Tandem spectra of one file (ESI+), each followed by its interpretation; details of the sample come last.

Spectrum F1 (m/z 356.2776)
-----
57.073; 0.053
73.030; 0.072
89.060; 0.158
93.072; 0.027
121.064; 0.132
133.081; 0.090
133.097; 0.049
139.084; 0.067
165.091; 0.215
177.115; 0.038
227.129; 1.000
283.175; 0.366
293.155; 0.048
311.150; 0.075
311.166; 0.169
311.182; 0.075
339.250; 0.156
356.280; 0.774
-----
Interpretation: Tentatively CC(C)(C)CC(C)(C)c1ccc(OCCOCCOCCO)cc1 or a related isomer (C20H34O4, [M+NH4]+). RT = 1092 s.
Annotated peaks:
- 121.064 = C8H9O+
- 165.091 = C10H13O2+
- 227.129 = C12H19O4+
- 356.280 = C20H38NO4+ precursor
Structure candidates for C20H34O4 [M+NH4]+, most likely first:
- CC(C)(C)CC(C)(C)c1ccc(OCCOCCOCCO)cc1 0.41
- none of these 0.59

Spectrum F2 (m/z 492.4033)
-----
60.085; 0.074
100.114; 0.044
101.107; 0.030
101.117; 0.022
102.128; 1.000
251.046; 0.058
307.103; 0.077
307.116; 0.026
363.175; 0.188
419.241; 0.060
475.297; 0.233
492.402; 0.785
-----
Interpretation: Small ions: 102.128 C6H16N+. Tentative formulas, best first: C30H54NO4+, score 0.10. RT = 453 s

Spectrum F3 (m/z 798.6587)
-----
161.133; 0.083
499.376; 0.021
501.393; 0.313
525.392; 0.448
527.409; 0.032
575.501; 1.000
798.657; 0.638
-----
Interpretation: Best ion formula, uncertain: C50H88NO6+. RT = 558 s.
Annotated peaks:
- 161.133 = C12H17+
- 501.393 = C32H53O4+
- 525.392 = C34H53O4+
- 575.501 = C37H67O4+
- 798.657 = C50H88NO6+ precursor

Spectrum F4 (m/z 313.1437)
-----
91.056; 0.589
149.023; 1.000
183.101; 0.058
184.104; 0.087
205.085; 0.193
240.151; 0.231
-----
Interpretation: [M+H]+ of C19H20O4; probably Benzyl butyl phthalate, CCCCOC(=O)c1ccccc1C(=O)OCc1ccccc1 or a near isomer. RT = 1083 s.
Annotated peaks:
- 149.023 = C8H5O3+
- 183.101 = C10H15O3+
- 205.085 = C12H13O3+
- 240.151 = C17H20O+•
Structure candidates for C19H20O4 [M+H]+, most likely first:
- Benzyl butyl phthalate, CCCCOC(=O)c1ccccc1C(=O)OCc1ccccc1 0.44
- none of these 0.56

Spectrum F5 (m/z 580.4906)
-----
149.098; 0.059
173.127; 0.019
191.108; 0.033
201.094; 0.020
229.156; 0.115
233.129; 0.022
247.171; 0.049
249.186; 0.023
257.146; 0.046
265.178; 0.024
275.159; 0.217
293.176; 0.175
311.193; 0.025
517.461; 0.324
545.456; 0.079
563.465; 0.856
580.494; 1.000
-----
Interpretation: C35H66NO5+; most likely C35H62O5 as [M+NH4]+. No structure assigned. RT = 407 s.
Annotated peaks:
- 247.171 = C16H23O2+
- 293.176 = C17H25O4+
- 517.461 = C34H61O3+
- 545.456 = C35H61O4+
- 563.465 = C35H63O5+
- 580.494 = C35H66NO5+ precursor

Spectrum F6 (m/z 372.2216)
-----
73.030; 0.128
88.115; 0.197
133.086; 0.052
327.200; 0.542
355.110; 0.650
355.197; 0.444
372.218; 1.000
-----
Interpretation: Precursor loses NH3 to 355.197, CH3NO to 327.200. RT = 1092 s

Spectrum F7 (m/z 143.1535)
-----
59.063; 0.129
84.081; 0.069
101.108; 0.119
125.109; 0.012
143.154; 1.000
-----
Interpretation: C8H19N2+; most likely C8H18N2 as [M+H]+. No structure assigned. Likely class: Organonitrogen compounds. RT = 1091 s.
Annotated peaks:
- 84.081 = C5H10N+
- 101.108 = C5H13N2+
- 143.154 = C8H19N2+ precursor
Structure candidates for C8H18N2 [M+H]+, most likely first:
- N,N'-di(propan-2-yl)ethene-1,2-diamine, CC(C)NC=CNC(C)C 0.06
- N,N'-di(propan-2-yl)ethanimidamide, CC(=NC(C)C)NC(C)C 0.06
- none of these 0.88

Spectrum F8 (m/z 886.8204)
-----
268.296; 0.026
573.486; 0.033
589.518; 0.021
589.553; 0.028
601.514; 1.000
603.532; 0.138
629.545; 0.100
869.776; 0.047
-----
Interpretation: Composition C57H108NO5+; not identified further. This scan alone may not settle the call. RT = 658 s

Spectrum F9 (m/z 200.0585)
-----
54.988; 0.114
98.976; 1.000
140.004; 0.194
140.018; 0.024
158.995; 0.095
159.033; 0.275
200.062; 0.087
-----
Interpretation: Reads as calcium adduct ion (CaC7H14NO3+). RT = 1099 s

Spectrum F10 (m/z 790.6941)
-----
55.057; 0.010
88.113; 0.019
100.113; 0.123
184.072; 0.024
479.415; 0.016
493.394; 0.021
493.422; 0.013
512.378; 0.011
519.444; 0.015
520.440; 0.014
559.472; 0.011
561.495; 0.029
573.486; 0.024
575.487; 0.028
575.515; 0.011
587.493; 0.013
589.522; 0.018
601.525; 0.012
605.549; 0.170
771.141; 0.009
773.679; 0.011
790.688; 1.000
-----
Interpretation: Small ions: 100.113 C6H14N+, 88.113 C5H14N+. RT = 529 s

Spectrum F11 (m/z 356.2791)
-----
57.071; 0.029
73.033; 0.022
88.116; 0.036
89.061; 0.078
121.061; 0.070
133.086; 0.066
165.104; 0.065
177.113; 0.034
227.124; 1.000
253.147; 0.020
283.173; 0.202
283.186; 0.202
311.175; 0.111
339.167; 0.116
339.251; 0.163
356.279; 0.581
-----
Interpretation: Best ion formula, uncertain: C20H38NO4+. This spectrum alone may not be enough to confirm it. Some main peaks are unassigned, so the spectrum may be mixed. RT = 1110 s

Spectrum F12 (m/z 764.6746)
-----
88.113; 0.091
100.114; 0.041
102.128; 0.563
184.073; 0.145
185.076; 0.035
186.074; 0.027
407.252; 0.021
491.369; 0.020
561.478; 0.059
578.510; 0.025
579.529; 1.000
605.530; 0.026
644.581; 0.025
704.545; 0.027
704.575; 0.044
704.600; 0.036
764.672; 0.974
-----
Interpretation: Small ions: 102.128 C6H16N+, 88.113 C5H14N+. RT = 513 s

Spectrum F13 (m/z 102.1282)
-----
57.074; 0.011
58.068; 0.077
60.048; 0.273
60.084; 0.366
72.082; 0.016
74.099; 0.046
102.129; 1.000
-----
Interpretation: Best ion formula, uncertain: C6H16N+. RT = 672 s

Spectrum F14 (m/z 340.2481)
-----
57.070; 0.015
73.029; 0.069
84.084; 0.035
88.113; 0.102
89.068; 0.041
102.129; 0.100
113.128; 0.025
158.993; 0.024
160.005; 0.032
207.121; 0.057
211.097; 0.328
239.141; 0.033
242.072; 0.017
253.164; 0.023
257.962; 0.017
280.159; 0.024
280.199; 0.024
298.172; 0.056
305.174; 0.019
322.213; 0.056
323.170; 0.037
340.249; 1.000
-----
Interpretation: Best ion formula, uncertain: C19H34NO4+. RT = 727 s.
Annotated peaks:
- 57.070 = C4H9+
- 73.029 = C3H5O2+
- 102.129 = C6H16N+
- 211.097 = C11H15O4+
- 322.213 = C19H30O4+•
- 340.249 = C19H34NO4+ precursor

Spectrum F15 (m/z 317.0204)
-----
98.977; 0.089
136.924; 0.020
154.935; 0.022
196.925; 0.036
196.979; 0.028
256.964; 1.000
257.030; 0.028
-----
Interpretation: Likely inorganic or metal-containing ion. RT = 1084 s

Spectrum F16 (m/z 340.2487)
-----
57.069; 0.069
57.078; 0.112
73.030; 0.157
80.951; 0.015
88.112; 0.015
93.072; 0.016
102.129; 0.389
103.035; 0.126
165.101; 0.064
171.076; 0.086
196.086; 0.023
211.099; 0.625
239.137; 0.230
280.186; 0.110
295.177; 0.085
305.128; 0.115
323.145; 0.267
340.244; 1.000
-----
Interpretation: Small ions: 102.129 C6H16N+, 57.069 C4H9+. RT = 701 s

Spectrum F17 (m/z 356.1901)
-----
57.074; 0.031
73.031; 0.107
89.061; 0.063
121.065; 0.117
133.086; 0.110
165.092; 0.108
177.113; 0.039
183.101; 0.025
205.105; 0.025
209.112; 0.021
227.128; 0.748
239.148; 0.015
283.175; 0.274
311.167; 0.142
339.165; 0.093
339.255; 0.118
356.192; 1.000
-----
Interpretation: Precursor loses NH3 to 339.165. Tentative formulas, best first: C14H30NO9+, score 0.79. The first would be C14H26O9 as [M+NH4]+. Under C14H30NO9+: fragments: 339.165 C14H27O9+, 283.175 C12H27O7+, 227.128 C12H19O4+, 177.113 C8H17O4+, 165.092 C10H13O2+, 133.086 C6H13O3+, 121.065 C8H9O+, 89.061 C4H9O2+. RT = 1177 s

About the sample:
Source: Homo sapiens
This injection: method: QTOF positive mode; material: subcutaneous adipose tissue; treatment: before acute exercise
Project: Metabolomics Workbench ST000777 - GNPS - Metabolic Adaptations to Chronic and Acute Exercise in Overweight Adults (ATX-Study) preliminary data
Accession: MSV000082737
